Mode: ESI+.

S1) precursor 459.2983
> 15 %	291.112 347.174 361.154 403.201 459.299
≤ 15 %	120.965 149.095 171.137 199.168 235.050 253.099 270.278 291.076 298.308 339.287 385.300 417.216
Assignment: Ion C28H44O3P+, likely [M+H]+ of C28H43O3P; structure open. Class: Benzene and substituted derivatives. Confidence 0.80. RT 28.4 min.
Chance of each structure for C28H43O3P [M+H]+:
bis(2,4-ditert-butylphenyl) hydrogen phosphite, CC(C)(C)c1ccc(OP(O)Oc2ccc(C(C)(C)C)cc2C(C)(C)C)c(C(C)(C)C)c1 24%
CC(C)(C)CC(C)(C)c1ccc(OP(O)Oc2ccc(C(C)(C)CC(C)(C)C)cc2)cc1 5%
bis(3,4-ditert-butylphenyl) hydrogen phosphite, CC(C)(C)c1ccc(OP(O)Oc2ccc(C(C)(C)C)c(C(C)(C)C)c2)cc1C(C)(C)C 5%
bis(4-tert-butylphenyl) 2-ethylhexyl phosphite, CCCCC(CC)COP(Oc1ccc(C(C)(C)C)cc1)Oc1ccc(C(C)(C)C)cc1 4%
bis(2,6-ditert-butylphenyl) hydrogen phosphite, CC(C)(C)c1cccc(C(C)(C)C)c1OP(O)Oc1c(C(C)(C)C)cccc1C(C)(C)C 4%
not listed 58%
Peak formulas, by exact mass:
459.299 C28H44O3P+ (precursor)
347.174 C20H28O3P+ loss of C8H16
291.112 C16H20O3P+ loss of C12H24
235.050 C12H12O3P+

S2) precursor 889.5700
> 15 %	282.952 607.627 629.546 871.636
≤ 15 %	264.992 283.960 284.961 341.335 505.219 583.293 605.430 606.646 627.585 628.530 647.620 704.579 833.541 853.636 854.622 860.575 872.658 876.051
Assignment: Tentatively the lipid PI 38:3 (C47H85O13P, [M+H]+). Confidence 0.58. RT 28.4 min.
Peak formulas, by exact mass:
629.546 C41H73O4+
605.430 C36H62O5P+
505.219 C23H38O10P+
284.961 C6H6O11P+

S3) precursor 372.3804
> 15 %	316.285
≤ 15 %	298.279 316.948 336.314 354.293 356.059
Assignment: Composition C23H50NO2+; not identified further. This scan alone may not settle the call. Much of the strong signal is not assigned to this ion. RT 28.7 min.

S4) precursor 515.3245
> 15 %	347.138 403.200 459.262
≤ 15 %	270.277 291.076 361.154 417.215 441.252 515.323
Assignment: Ion C31H48O4P+, likely [M+H]+ of C31H47O4P; structure open. Confidence 0.85. RT 28.2 min.
Peak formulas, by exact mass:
515.323 C31H48O4P+ (precursor)
459.262 C27H40O4P+ loss of C4H8
417.215 C24H34O4P+ loss of C7H14
403.200 C23H32O4P+ loss of C8H16
361.154 C20H26O4P+ loss of C11H22
347.138 C19H24O4P+ loss of C12H24

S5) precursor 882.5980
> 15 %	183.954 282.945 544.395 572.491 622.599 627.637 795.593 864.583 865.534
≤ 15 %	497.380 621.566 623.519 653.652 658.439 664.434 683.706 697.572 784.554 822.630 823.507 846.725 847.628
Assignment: Tentative composition C45H89NO13P+. This ion alone may not settle the call. Confidence 0.79. RT 28.2 min.
Peak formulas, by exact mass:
664.434 C30H67NO12P+
627.637 C44H83O+
623.519 C38H71O6+
544.395 C26H59NO8P+
497.380 C29H53O6+
282.945 C6H4O11P+

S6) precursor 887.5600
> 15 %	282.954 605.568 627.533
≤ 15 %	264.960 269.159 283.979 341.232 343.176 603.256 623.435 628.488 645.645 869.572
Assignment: Ion C47H84O13P+, likely [M+H]+ of C47H83O13P; structure open. RT 28.3 min.

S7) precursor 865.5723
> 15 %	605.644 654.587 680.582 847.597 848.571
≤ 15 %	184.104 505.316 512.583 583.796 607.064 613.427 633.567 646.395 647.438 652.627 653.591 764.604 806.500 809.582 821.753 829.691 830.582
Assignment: Tentative composition C45H86O13P+. This ion alone may not settle the call. Confidence 0.80. RT 28.2 min.
Peak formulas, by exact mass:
848.571 C45H85O12P+•
809.582 C43H86O11P+ loss of C2O2
654.587 C44H78O3+•
653.591 C41H82O3P+
613.427 C34H61O9+

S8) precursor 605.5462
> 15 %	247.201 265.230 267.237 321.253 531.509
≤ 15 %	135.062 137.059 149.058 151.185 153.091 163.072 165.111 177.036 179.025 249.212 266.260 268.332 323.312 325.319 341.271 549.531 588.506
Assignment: Composition C39H73O4+; not identified further. This scan alone may not settle the call. RT 28.6 min.

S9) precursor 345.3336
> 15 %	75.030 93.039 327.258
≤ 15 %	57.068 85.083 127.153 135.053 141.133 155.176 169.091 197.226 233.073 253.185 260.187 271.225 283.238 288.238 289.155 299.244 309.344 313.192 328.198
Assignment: Tentative composition C21H45O3+. This scan alone may not settle the call. Much of the strong signal is not assigned to this ion. RT 28.8 min.

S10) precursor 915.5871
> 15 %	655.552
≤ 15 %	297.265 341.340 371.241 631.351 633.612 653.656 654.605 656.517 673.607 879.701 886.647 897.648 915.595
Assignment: Tentatively the lipid PI 40:4 (C49H87O13P, [M+H]+). This scan alone may not settle the call. Confidence 0.69. RT 28.1 min.
Peak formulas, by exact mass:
915.595 C49H88O13P+ (precursor)
371.241 C20H35O6+
341.340 C22H45O2+

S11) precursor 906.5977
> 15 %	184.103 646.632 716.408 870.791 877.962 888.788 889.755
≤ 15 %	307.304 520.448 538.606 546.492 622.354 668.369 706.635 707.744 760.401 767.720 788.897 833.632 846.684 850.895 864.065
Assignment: Tentative composition C47H89NO13P+. This ion alone may not settle the call. Much of the strong signal is not assigned to this ion. RT 28.4 min.

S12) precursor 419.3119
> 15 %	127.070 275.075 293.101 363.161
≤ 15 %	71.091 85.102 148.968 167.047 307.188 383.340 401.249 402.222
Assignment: Composition C26H43O4+; not identified further. This scan alone may not settle the call. Much of the strong signal is not assigned to this ion. RT 28.3 min.

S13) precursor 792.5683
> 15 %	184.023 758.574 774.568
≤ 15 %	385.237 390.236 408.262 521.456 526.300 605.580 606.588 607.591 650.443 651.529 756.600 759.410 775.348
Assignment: Tentative composition C42H83NO10P+. RT 28.6 min.

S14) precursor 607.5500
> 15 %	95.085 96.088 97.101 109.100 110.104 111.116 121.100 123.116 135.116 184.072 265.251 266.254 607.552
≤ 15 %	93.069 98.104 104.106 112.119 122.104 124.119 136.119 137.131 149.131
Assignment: Low-mass fragments fit 149.131 C11H17+, 137.131 C10H17+, 135.116 C10H15+, 123.116 C9H15+, 121.100 C9H13+, 111.116 C8H15+, 109.100 C8H13+, 104.106 C5H14NO+, 97.101 C7H13+, 95.085 C7H11+, 93.069 C7H9+. No confident formula. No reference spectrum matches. RT 28.5 min.

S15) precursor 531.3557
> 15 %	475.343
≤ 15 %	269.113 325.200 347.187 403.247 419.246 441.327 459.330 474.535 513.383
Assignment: Tentative composition C32H52O4P+. This scan alone may not settle the call. Much of the strong signal is not assigned to this ion. RT 28.5 min.

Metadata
Organism: Homo sapiens
Acquired on: LTQ Orbitrap Velos
Study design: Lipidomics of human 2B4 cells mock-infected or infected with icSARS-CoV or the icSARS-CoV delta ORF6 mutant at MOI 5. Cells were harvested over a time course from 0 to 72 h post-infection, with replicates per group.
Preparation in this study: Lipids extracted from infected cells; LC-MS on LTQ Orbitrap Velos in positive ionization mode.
Run details: treatment: mock infection; strain: 2B4; material: cells; dose: MOI 5; method: lipidomics, positive ionization, LTQ Orbitrap Velos; time: 0 h post-infection
Study: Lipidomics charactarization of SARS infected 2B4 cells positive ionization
Tags: proteomics
MassIVE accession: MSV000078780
